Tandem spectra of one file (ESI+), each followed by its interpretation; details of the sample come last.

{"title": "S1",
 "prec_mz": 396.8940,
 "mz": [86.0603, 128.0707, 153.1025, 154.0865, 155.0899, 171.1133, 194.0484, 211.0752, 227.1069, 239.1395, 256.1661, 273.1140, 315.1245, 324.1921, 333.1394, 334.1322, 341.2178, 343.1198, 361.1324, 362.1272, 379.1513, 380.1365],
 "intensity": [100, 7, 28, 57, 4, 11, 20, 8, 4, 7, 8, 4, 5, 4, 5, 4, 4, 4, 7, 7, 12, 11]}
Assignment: Low-mass fragments fit 171.1133 C8H15N2O2+, 154.0865 C8H12NO2+, 153.1025 C8H13N2O+, 128.0707 C6H10NO2+, 86.0603 C4H8NO+. No formula scored well. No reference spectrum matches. RT 3.3 min.

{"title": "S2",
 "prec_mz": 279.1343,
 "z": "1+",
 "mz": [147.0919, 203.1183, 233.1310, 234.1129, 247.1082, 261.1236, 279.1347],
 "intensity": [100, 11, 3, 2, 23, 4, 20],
 "assignment": ["C9H11N2+", "C12H15N2O+", "", "", "C13H15N2O3+", "C14H17N2O3+", "C14H19N2O4+ precursor"]}
Assignment: Tentatively alpha-ribazole, Cc1cc2ncn(C3OC(CO)C(O)C3O)c2cc1C (C14H18N2O4, [M+H]+). RT 3.3 min.
Candidates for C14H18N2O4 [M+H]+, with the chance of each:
- alpha-ribazole, Cc1cc2ncn(C3OC(CO)C(O)C3O)c2cc1C 70%
- other 30%

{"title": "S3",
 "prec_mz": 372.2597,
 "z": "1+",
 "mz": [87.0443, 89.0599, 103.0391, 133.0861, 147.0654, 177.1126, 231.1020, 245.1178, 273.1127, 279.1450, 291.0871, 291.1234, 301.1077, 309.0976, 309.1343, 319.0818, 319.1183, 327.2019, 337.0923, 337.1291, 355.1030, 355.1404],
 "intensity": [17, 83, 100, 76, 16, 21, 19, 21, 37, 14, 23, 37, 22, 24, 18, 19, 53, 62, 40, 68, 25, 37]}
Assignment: Ion C16H38NO8+, likely [M+NH4]+ of C16H34O8; structure open. Much of the strong signal is not assigned to this ion. RT 3.3 min.

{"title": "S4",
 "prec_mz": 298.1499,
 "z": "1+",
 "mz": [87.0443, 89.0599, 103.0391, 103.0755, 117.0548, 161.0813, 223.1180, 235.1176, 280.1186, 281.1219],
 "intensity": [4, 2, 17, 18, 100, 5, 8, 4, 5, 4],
 "assignment": ["C4H7O2+", "", "C4H7O3+", "C5H11O2+", "C5H9O3+", "C7H13O4+", "C9H19O6+", "C10H19O6+", "", ""]}
Assignment: Tentatively COC(=O)COCCOCCOCCOCC(=O)O (C11H20O8, [M+NH4]+). RT 3.4 min.
Candidates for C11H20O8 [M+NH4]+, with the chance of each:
- COC(=O)COCCOCCOCCOCC(=O)O 57%
- other 43%

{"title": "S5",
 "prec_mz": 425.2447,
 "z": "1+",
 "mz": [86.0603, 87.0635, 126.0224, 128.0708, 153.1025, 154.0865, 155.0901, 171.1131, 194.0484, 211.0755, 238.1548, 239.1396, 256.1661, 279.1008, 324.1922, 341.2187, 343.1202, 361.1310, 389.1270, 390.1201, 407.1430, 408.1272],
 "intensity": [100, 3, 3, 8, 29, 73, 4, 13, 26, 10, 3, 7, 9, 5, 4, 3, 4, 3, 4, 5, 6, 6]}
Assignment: Low-mass fragments fit 171.1131 C8H15N2O2+, 154.0865 C8H12NO2+, 153.1025 C8H13N2O+, 128.0708 C6H10NO2+, 86.0603 C4H8NO+. No formula scored well. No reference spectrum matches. RT 3.4 min.

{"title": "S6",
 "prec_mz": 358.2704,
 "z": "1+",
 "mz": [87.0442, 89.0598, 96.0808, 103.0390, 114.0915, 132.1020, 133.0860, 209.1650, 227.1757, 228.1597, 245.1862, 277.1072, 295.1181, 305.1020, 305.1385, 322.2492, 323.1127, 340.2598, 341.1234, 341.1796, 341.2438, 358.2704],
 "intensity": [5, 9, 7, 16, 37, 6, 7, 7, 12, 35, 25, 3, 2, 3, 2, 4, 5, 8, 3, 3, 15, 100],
 "assignment": ["C4H7O2+", "", "C6H10N+", "C4H7O3+", "C6H12NO+", "C6H14NO2+", "", "C12H21N2O+", "C12H23N2O2+", "C12H22NO3+", "C12H25N2O3+", "", "", "", "", "C18H32N3O2+", "", "C18H34N3O3+", "", "", "C18H33N2O4+", "C18H36N3O4+ precursor"]}
Assignment: Tentatively 6-[6-(6-aminohexanoylamino)hexanoylamino]hexanoic acid, NCCCCCC(=O)NCCCCCC(=O)NCCCCCC(=O)O (C18H35N3O4, [M+H]+). RT 3.4 min.
Candidates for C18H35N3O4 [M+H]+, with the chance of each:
- 6-[6-(6-aminohexanoylamino)hexanoylamino]hexanoic acid, NCCCCCC(=O)NCCCCCC(=O)NCCCCCC(=O)O 68%
- other 32%

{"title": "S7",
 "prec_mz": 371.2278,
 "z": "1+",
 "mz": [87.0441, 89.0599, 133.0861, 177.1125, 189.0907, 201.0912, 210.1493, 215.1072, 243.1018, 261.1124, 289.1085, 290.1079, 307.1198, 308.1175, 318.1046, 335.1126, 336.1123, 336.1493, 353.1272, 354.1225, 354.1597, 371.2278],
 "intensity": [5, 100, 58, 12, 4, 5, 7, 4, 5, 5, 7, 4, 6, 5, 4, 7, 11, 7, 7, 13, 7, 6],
 "assignment": ["C4H7O2+", "C4H9O2+", "C6H13O3+", "C8H17O4+", "C12H13O2+", "C13H13O2+", "", "", "", "", "", "", "", "", "", "", "", "", "", "", "", "C16H35O9+ precursor"]}
Assignment: Tentatively Octaethylene glycol, OCCOCCOCCOCCOCCOCCOCCOCCO (C16H34O9, [M+H]+). RT 3.5 min.
Candidates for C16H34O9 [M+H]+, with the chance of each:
- Octaethylene glycol, OCCOCCOCCOCCOCCOCCOCCOCCO 64%
- other 36%

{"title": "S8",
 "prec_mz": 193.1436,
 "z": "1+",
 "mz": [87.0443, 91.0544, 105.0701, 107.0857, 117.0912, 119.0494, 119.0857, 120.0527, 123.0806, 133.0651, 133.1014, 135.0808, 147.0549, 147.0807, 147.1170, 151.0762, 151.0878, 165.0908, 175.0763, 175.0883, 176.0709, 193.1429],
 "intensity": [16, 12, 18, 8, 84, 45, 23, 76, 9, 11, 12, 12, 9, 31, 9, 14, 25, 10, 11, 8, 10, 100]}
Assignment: Ion C9H21O4+, likely [M+H]+ of C9H20O4; structure open. RT 3.5 min.

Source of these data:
Source given for the study: environmental samples
Acquired on: Q Exactive
Study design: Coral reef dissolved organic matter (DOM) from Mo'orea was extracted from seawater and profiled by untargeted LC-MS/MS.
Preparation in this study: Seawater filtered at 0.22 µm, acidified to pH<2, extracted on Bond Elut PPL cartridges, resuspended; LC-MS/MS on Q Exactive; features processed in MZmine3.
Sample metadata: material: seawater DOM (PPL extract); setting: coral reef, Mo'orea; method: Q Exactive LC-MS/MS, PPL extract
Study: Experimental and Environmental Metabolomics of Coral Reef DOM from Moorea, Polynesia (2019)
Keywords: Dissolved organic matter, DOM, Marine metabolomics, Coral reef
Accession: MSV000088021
